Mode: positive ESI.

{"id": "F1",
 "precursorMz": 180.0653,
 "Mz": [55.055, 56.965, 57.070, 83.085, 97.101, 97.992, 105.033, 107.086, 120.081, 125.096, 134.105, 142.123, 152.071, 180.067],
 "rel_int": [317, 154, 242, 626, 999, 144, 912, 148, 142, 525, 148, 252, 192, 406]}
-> Ion C9H10NO3+, likely [M+H]+ of C9H9NO3; structure open. Elutes at 12.8 min.

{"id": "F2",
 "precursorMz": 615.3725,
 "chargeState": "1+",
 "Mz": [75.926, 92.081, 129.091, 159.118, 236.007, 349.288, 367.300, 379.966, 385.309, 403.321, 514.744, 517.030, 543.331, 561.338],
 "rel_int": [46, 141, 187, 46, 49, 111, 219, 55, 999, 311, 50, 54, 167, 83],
 "ann": ["", "", "C7H13O2+", "", "", "", "", "", "C26H41O2+", "C26H43O3+", "", "", "C32H47O7+ (loss of H8O4)", ""]}
-> Ion formula probably C32H55O11+. This ion alone may not settle the call. (p = 0.60). Elutes at 13.0 min.

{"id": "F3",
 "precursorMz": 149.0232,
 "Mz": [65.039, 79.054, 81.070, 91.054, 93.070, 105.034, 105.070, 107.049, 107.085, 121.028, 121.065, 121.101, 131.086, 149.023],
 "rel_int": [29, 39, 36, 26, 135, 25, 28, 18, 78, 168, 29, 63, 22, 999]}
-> Ion formula C8H5O3+; adduct and structure open. Elutes at 12.9 min.

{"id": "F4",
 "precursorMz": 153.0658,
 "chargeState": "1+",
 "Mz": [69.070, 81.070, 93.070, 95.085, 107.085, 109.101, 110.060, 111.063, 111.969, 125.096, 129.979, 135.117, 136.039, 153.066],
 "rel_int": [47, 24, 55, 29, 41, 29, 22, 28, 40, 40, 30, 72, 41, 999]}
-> Ion C7H9N2O2+, likely [M+H]+ of C7H8N2O2; structure open. Elutes at 12.9 min.

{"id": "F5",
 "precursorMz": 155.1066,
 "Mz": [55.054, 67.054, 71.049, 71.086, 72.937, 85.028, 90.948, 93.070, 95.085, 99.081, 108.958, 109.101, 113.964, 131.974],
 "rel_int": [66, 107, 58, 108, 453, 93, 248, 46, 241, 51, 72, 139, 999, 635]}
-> Ion C9H15O2+, likely [M+H]+ of C9H14O2; structure open. Much of the strong signal is not assigned to this ion. Elutes at 13.1 min.

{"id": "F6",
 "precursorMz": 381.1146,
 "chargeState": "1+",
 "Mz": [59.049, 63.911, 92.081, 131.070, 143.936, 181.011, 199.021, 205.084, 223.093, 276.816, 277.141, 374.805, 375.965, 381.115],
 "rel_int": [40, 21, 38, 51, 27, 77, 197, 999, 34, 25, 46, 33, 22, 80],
 "ann": ["C3H7O+", "", "", "C6H11O3+", "", "C6H6NaO5+", "C6H8NaO6+", "C10H14NaO3+", "", "", "", "", "", "C16H22NaO9+ (precursor)"]}
-> Ion C16H22NaO9+, likely [M+Na]+ of C16H22O9; structure open. (p = 0.77). Elutes at 12.8 min.

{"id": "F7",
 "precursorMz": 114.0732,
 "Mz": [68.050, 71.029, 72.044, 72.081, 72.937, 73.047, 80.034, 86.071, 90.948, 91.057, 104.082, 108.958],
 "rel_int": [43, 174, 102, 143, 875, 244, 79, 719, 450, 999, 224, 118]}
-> Unknown. Elutes at 13.0 min.

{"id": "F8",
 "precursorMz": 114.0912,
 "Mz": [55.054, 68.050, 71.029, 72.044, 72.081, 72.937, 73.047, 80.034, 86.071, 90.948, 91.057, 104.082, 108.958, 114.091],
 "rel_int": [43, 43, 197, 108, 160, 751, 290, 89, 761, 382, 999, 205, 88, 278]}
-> Ion formula C6H12NO+; adduct and structure open. This ion alone may not settle the call. Elutes at 12.8 min.

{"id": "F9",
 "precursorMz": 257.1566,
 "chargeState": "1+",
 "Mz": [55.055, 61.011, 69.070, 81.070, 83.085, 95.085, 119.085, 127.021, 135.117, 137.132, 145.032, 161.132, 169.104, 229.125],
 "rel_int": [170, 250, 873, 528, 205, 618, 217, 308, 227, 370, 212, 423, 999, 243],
 "ann": ["C4H7+", "C2H5S+", "C5H9+", "C6H9+", "C6H11+", "C7H11+", "C9H11+", "C6H7OS+", "C10H15+", "C10H17+", "C6H9O2S+", "C12H17+ (loss of C2H8O2S)", "C10H17S+ (loss of C4H8O2)", "C12H21O2S+ (loss of C2H4)"]}
-> Ion formula probably C14H25O2S+. (p = 0.70). Elutes at 12.9 min.

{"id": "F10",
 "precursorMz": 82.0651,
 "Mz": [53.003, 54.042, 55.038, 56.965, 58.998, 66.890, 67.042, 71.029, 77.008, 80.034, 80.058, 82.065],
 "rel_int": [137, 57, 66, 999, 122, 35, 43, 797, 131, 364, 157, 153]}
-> Ion formula C5H8N+; adduct and structure open. May be an in-source fragment. Much of the strong signal is not assigned to this ion. Elutes at 12.9 min.

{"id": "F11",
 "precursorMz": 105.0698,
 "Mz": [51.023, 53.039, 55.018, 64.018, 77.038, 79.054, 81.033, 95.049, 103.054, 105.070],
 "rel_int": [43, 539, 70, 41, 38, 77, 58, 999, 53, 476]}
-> Ion formula C8H9+; adduct and structure open. May be an in-source fragment. Elutes at 12.9 min.

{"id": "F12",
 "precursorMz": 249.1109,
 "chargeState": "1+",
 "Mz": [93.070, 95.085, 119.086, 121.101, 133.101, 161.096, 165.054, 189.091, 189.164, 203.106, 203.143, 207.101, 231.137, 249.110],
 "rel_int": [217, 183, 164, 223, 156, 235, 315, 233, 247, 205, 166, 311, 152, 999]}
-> Neutral losses: C2H2O to 207.101, CH2O2 to 203.106, C2H4O2 to 189.091. Low-mass fragments fit 161.096 C11H13O+, 133.101 C10H13+, 121.101 C9H13+, 119.086 C9H11+, 95.085 C7H11+, 93.070 C7H9+. Elutes at 12.8 min.

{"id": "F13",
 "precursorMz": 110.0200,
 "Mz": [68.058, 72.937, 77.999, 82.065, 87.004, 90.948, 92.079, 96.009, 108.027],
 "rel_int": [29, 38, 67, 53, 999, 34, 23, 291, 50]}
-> Probably not a sample metabolite as such: magnesium adduct ion, MgC2H4N3O+. (p = 0.92). Elutes at 13.1 min.

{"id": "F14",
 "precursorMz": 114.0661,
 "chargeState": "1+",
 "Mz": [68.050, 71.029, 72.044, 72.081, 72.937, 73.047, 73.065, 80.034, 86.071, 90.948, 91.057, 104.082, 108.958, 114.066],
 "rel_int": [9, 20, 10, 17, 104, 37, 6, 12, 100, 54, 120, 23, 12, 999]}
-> Ion formula probably C4H8N3O+. This spectrum alone may not be enough to confirm it. Elutes at 12.8 min.

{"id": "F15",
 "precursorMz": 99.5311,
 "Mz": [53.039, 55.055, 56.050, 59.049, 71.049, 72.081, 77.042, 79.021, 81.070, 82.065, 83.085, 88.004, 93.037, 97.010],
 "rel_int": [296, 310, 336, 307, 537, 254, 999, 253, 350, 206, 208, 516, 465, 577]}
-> Unknown. Elutes at 13.0 min.

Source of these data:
Species: Homo sapiens
Sample: material: urine; treatment: nonsmokers; method: LC-MS/MS positive, data-dependent MS2 setting IE1
Title: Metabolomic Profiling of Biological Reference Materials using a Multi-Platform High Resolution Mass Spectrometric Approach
Keywords: Metabolomics, Biofluid
MassIVE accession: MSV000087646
